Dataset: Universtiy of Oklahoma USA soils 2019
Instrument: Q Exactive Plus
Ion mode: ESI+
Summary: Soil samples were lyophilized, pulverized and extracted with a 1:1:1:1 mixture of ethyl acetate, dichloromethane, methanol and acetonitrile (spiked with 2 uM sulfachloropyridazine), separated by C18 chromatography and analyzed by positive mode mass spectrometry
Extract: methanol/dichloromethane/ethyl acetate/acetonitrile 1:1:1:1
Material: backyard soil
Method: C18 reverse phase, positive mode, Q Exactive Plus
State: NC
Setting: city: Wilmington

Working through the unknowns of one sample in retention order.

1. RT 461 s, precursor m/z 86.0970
86.097	100	precursor
69.071	24	C5H9+ (NH3 lost)
69.034	7
58.066	10	C3H8N+ (C2H4 lost)
Interpretation: Likely formula C5H11N ([M+H]+, ion C5H12N+).
Chance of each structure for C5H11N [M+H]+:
- 0.41 Piperidine, C1CCNCC1
- 0.10 3-methylbutan-1-imine, CC(C)CC=N
- 0.04 2-methylbutan-1-imine, CCC(C)C=N
- 0.45 other

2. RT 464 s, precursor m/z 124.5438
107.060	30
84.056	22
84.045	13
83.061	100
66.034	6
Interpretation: No annotation.

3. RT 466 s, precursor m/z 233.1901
233.190	100	precursor
217.158	19	C15H21O+ (CH4 lost)
215.088	1
202.135	1
201.127	1
187.113	1
184.027	1
180.126	2
119.085	1	C9H11+
109.936	1
57.071	11	C4H9+
56.966	2
56.901	1
Interpretation: Likely formula C16H24O ([M+H]+, ion C16H25O+).
Chance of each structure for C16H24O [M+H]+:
- 0.08 1-(3,5-ditert-butylphenyl)ethanone, CC(=O)c1cc(C(C)(C)C)cc(C(C)(C)C)c1
- 0.08 2,6-ditert-butyl-4-ethenylphenol, C=Cc1cc(C(C)(C)C)c(O)c(C(C)(C)C)c1
- 0.84 other

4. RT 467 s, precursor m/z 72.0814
72.081	100	precursor
57.058	10
55.055	28	C4H7+ (NH3 lost)
55.019	2
Interpretation: Likely formula C4H9N ([M+H]+, ion C4H10N+).

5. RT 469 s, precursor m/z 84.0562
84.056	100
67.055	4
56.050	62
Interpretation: Ion formula probably C3H6N3+. This scan alone may not settle the call.

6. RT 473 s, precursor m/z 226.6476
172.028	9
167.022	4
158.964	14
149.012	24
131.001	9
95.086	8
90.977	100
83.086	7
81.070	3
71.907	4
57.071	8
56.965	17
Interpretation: Not annotated.

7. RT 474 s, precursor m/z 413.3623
413.364	100	precursor
395.349	29
321.314	16	C22H41O+ (C3H8O3 lost)
237.987	10
121.102	13	C9H13+
97.102	21	C7H13+
95.086	42	C7H11+
93.070	11	C7H9+
85.102	21	C6H13+
83.086	53	C6H11+
81.070	41	C6H9+
71.086	22	C5H11+
71.043	24
69.071	77	C5H9+
67.055	40	C5H7+
57.071	60	C4H9+
57.034	14	C3H5O+
55.055	40	C4H7+
Interpretation: The ion is C25H49O4+.

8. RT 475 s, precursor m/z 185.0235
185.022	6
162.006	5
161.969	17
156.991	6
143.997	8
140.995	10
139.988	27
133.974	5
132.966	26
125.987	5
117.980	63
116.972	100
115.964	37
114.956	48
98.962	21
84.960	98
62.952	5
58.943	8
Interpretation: Likely inorganic or metal-containing ion.

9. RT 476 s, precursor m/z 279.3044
149.023	100
135.164	5
129.099	5
125.132	9	C9H17+
121.067	6
111.117	40	C8H15+
97.101	75	C7H13+
96.873	5
95.085	5	C7H11+
85.102	8	C6H13+
83.086	75	C6H11+
81.070	7	C6H9+
80.948	12
71.086	26	C5H11+
69.070	74	C5H9+
57.071	57	C4H9+
56.965	9
55.055	44	C4H7+
Interpretation: The ion is C20H39+.
Chance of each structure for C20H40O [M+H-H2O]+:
- 0.38 phytol, CC(=CCO)CCCC(C)CCCC(C)CCCC(C)C
- 0.06 Isophytol, C=CC(C)(O)CCCC(C)CCCC(C)CCCC(C)C
- 0.04 1-methylcyclononadecan-1-ol, CC1(O)CCCCCCCCCCCCCCCCCC1
- 0.04 2-methylnonadec-10-en-2-ol, CCCCCCCCC=CCCCCCCCC(C)(C)O
- 0.48 other

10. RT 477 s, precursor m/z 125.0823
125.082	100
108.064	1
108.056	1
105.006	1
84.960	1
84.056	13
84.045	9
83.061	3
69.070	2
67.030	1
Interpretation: Low-mass fragments fit 84.045 C4H6NO+, 83.061 C4H7N2+, 69.070 C5H9+, 67.030 C3H3N2+. Possible markers: 84.045 (glutamate or glutamine fragment).

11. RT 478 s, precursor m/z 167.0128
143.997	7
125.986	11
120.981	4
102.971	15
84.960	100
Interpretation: Likely calcium adduct ion: CaC5H7N2O2+.

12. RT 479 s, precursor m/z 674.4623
545.310	10	C31H45O8+
527.299	25
489.248	18	C27H37O8+
471.237	29
433.185	28	C23H29O8+
415.175	23
323.185	69	C18H27O5+
267.122	68	C14H19O5+
219.174	27	C15H23O+
163.111	100	C11H15O+
161.081	8	C7H13O4+
159.080	8	C11H11O+
149.060	21	C9H9O2+
147.080	9	C10H11O+
107.049	71	C7H7O+ hydroxybenzyl
83.050	25	C5H7O+
71.050	9	C4H7O+
57.070	7	C4H9+
Interpretation: Likely CC(C)(C)c1cc(CCC(=O)OCC(CO)(CO)COC(=O)CCc2cc(C(C)(C)C)c(O)c(C(C)(C)C)c2)cc(C(C)(C)C)c1O (C39H60O8, [M+NH4]+).
Chance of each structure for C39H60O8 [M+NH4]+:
- 0.76 CC(C)(C)c1cc(CCC(=O)OCC(CO)(CO)COC(=O)CCc2cc(C(C)(C)C)c(O)c(C(C)(C)C)c2)cc(C(C)(C)C)c1O
- 0.24 other

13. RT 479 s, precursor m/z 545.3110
527.297	11
471.237	11	C27H35O7+ (C4H10O lost)
415.173	20	C23H27O7+
323.184	46	C18H27O5+
267.122	56	C14H19O5+
163.111	100	C11H15O+
161.081	6	C7H13O4+
159.080	7	C11H11O+
149.060	22	C9H9O2+
147.080	15	C10H11O+
121.065	3
107.049	70	C7H7O+ hydroxybenzyl
101.060	7	C5H9O2+
83.050	16	C5H7O+
71.050	9	C4H7O+
Interpretation: Likely CC(C)(C)c1cc(CCC(=O)OCC(CO)(CO)COC(=O)CCc2ccc(O)c(C(C)(C)C)c2)ccc1O (C31H44O8, [M+H]+).
Chance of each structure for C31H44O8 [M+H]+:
- 0.72 CC(C)(C)c1cc(CCC(=O)OCC(CO)(CO)COC(=O)CCc2ccc(O)c(C(C)(C)C)c2)ccc1O
- 0.28 other

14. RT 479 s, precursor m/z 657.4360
643.547	3
527.300	23	C31H43O7+
471.236	15	C27H35O7+
433.183	22
415.175	18	C23H27O7+
323.185	60	C18H27O5+
267.122	65	C14H19O5+
219.174	15	C15H23O+
163.111	100	C11H15O+
161.081	7	C7H13O4+
159.080	5
149.060	17	C9H9O2+
147.080	7	C10H11O+
121.064	3
107.049	61	C7H7O+ hydroxybenzyl
101.060	4	C5H9O2+
83.050	22	C5H7O+
71.050	5	C4H7O+
Interpretation: Likely CC(C)(C)c1cc(CCC(=O)OCC(CO)(CO)COC(=O)CCc2cc(C(C)(C)C)c(O)c(C(C)(C)C)c2)cc(C(C)(C)C)c1O (C39H60O8, [M+H]+). Likely class: Benzene and substituted derivatives.
Chance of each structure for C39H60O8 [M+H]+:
- 0.72 CC(C)(C)c1cc(CCC(=O)OCC(CO)(CO)COC(=O)CCc2cc(C(C)(C)C)c(O)c(C(C)(C)C)c2)cc(C(C)(C)C)c1O
- 0.28 other

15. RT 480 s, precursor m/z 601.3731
527.299	17	C31H43O7+ (C4H10O lost)
471.237	19	C27H35O7+
433.185	7	C23H29O8+
415.175	27	C23H27O7+
323.184	48	C18H27O5+
267.122	61	C14H19O5+
219.174	7	C15H23O+
205.121	3
163.112	100	C11H15O+
161.081	8	C7H13O4+
159.080	3
149.059	21	C9H9O2+
147.080	13	C10H11O+
107.049	69	C7H7O+
101.060	8	C5H9O2+
83.050	20	C5H7O+
71.050	10	C4H7O+
70.036	14
Interpretation: Ion formula probably C35H53O8+.
Chance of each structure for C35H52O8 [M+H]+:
- 0.16 CC(C)(C)c1cc(CCC(=O)OCC(CO)(CO)COC(=O)CCc2cc(C(C)(C)C)c(O)c(C(C)(C)C)c2)ccc1O (in silico)
- 0.84 other

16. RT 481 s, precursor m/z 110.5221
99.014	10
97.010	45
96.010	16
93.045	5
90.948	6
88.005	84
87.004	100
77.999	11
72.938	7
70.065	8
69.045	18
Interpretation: Unknown.

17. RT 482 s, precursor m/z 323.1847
323.185	64	precursor
267.123	4	C14H19O5+ (C4H8 lost)
163.112	100	C11H15O+
161.081	5	C7H13O4+
149.059	8	C9H9O2+
147.080	20	C10H11O+
107.049	6	C7H7O+
101.060	4
83.050	11	C5H7O+
71.050	7	C4H7O+
57.071	3
Interpretation: Ion formula probably C18H27O5+.
Chance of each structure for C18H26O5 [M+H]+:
- 0.14 CC(C)(C)c1cc(CCC(=O)OCC2(CO)COC2)ccc1O (in silico)
- 0.86 other

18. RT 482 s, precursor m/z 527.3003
527.300	41	precursor
163.112	100	C11H15O+
149.060	11	C9H9O2+
147.080	23	C10H11O+
107.049	6	C7H7O+
83.050	12	C5H7O+
Interpretation: Ion formula probably C31H43O7+. Another ion of the same compound would help confirm this.

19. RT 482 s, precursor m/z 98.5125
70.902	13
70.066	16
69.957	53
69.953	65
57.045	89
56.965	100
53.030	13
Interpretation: Unassigned.

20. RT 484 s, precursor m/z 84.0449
84.045	100	precursor
67.055	2
56.050	22	C3H6N+ (CO lost)
Interpretation: Likely formula C4H5NO ([M+H]+, ion C4H6NO+).

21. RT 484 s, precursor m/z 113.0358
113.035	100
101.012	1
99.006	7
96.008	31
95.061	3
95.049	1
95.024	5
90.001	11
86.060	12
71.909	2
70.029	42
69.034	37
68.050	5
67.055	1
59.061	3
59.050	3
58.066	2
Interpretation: Neutral losses: NH3 to 96.008, HNCO to 70.029. Low-mass fragments fit 96.008 C4H2NO2+, 95.024 C4H3N2O+, 70.029 C3H4NO+, 69.034 C4H5O+.

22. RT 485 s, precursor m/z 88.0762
88.076	100	precursor
82.995	2
70.066	29	C4H8N+ (H2O lost)
60.081	2	C3H10N+ (CO lost)
60.045	2	C2H6NO+ (C2H4 lost)
Interpretation: Likely formula C4H9NO ([M+H]+, ion C4H10NO+).
Chance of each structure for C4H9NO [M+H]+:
- 0.34 2-(1-Aziridinyl)ethanol, OCCN1CC1
- 0.07 2-(methylamino)prop-2-en-1-ol, C=C(CO)NC
- 0.05 4-iminobutan-2-ol, CC(O)CC=N
- 0.54 other

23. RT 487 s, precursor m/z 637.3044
637.304	38	precursor
581.242	100	C29H43O8P2+ (C4H8 lost)
525.179	25	C25H35O8P2+
469.118	11	C21H27O8P2+
393.086	22	C15H23O8P2+
337.023	77
239.046	13
227.046	7	C10H12O4P+
175.016	9	C6H8O4P+
159.080	6	C11H11O+
151.015	9	C4H8O4P+
147.117	44	C11H15+
141.069	11	C11H9+
105.070	7	C8H9+
91.055	10	C7H7+
83.050	69	C5H7O+
57.071	45	C4H9+
55.055	6	C4H7+
Interpretation: Ion formula probably C33H51O8P2+.
Chance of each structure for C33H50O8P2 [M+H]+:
- 0.49 CC(C)(C)c1ccc(OP2(=O)OCC3(CO2)COP(=O)(Oc2ccc(C(C)(C)C)cc2C(C)(C)C)OC3)c(C(C)(C)C)c1
- 0.51 other

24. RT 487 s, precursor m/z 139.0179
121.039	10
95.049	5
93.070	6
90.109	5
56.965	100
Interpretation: Likely calcium adduct ion: CaC4H7N2O+. This scan alone may not settle the call.

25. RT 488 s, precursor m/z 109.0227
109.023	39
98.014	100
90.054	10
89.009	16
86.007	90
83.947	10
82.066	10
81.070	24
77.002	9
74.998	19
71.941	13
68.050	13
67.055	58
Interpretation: No confident match or formula.
